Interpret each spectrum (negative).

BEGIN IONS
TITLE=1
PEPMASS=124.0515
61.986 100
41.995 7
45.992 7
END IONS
Ion formula probably C5H6N3O-. Some main peaks are unassigned, so the spectrum may be mixed.

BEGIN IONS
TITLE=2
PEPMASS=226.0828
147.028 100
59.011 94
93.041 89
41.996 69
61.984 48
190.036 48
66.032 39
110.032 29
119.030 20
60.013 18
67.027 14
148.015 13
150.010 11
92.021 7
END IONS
Composition C9H12N3O4-; not identified further.

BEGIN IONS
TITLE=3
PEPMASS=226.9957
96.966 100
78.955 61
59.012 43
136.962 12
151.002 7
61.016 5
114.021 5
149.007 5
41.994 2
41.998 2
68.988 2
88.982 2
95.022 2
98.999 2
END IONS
Small ions: 59.012 C2H3O2-. Candidate ion formulas, none certain: C8H7N2O2S2- (score 0.72, explains 61%). If right, neutral C8H8N2O2S2, [M-H]-.
